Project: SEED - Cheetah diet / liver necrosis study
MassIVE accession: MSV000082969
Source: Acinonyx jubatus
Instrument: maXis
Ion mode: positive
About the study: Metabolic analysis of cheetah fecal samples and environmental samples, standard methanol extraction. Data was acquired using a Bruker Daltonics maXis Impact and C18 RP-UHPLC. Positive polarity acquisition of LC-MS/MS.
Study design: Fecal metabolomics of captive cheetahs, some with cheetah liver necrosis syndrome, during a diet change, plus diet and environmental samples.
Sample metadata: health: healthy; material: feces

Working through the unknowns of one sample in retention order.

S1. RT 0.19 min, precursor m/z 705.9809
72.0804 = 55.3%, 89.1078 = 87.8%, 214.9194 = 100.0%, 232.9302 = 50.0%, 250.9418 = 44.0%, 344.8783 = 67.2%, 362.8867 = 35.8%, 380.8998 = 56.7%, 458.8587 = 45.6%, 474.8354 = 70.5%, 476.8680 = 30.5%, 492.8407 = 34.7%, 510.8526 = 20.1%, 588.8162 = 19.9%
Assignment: Low-mass fragments fit 89.1078 C4H13N2+, 72.0804 C4H10N+.

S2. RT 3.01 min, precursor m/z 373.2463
70.0642 = 13.9% "C4H8N+", 84.0449 = 17.4% "C4H6NO+", 86.0966 = 100.0% "C5H12N+", 132.1022 = 23.7% "C6H14NO2+", 141.0677 = 10.5% "C6H9N2O2+", 143.1185 = 16.7% "C7H15N2O+", 157.1340 = 82.2% "C8H17N2O+", 158.1410 = 9.7%, 185.1276 = 11.3% "C9H17N2O2+", 189.1248 = 22.1% "C8H17N2O3+", 197.1288 = 21.2% "C10H17N2O2+", 215.1389 = 34.0% "C10H19N2O3+", 243.1356 = 16.9% "C11H19N2O4+", 312.1922 = 10.0% "C15H26N3O4+"
Assignment: Tentative composition C17H33N4O5+. This ion alone may not settle the call. Confidence 0.79.

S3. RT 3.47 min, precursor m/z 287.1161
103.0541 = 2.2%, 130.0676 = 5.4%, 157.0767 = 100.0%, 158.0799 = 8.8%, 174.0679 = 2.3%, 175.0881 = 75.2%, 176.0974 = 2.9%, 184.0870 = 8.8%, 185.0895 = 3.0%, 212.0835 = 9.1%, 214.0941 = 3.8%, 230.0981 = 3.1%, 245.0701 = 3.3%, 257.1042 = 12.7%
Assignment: Neutral losses: CH2O to 257.1042. Ranked ion formulas (unconfirmed): C14H15N4O3+ (85% of fragment height).

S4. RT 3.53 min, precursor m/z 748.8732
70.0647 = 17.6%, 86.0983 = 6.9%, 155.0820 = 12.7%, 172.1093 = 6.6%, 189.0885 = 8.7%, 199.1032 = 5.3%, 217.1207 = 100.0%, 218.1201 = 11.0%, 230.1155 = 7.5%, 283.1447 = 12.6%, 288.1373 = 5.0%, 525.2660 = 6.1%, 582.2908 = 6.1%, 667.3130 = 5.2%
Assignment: Low-mass fragments fit 86.0983 C5H12N+, 70.0647 C4H8N+. Possible markers: 70.0647 (proline immonium).

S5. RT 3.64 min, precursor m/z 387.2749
87.0561 = 5.9% "C3H7N2O+", 110.0708 = 5.3%, 178.1208 = 31.4% "C9H17NNaO+", 180.1037 = 5.0% "C10H14NO2+", 183.1514 = 8.2% "C10H19N2O+", 196.1318 = 6.3% "C9H19NNaO2+", 205.1327 = 100.0%, 206.1372 = 17.5%, 215.1409 = 11.0% "C13H20NaO+", 281.1366 = 5.8%, 320.1067 = 4.4%, 323.1560 = 4.3%, 338.6725 = 5.3%, 385.2173 = 6.0%
Assignment: Tentative composition C20H36N4NaO2+. Confidence 0.78.

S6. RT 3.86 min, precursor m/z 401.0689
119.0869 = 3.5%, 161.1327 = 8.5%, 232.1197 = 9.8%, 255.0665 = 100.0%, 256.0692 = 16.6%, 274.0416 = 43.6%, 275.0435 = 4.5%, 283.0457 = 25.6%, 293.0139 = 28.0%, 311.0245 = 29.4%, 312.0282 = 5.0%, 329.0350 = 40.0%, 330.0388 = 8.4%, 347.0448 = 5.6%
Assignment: Ranked ion formulas (unconfirmed): C15H17N2O9S+ (100% of fragment height).

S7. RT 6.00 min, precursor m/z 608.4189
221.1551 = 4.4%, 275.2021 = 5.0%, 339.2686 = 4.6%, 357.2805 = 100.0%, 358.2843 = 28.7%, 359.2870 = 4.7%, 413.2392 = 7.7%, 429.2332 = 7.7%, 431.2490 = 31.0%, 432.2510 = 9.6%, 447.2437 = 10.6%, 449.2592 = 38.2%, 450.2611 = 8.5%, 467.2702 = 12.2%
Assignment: Ranked ion formulas (unconfirmed): C34H58NO8+ (95% of fragment height).

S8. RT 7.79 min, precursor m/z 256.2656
88.0756 = 17.5% "C4H10NO+", 102.0925 = 7.5% "C5H12NO+", 214.2215 = 5.3%, 256.2650 = 100.0% "precursor"
Assignment: Likely formula C16H33NO ([M+H]+, ion C16H34NO+). Confidence 0.90.
Candidates for C16H33NO [M+H]+, with the chance of each: N-(12-methyltridecyl)acetamide, CC(=O)NCCCCCCCCCCCC(C)C 22% | 10-methyl-N-propan-2-yldodecanamide, CCC(C)CCCCCCCCC(=O)NC(C)C 14% | Palmitamide, CCCCCCCCCCCCCCCC(N)=O 9% | N-propan-2-yltridecanamide, CCCCCCCCCCCCC(=O)NC(C)C 9% | N-methylpentadecanamide, CCCCCCCCCCCCCCC(=O)NC 4% | not listed 42%

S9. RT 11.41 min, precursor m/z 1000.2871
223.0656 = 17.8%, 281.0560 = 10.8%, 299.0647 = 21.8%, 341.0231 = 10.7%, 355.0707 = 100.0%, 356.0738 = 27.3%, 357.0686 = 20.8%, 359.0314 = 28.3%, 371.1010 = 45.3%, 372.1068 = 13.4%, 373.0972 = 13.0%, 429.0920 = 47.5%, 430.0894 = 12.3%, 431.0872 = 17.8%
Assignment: Reads as siloxane background ion. Confidence 0.95.
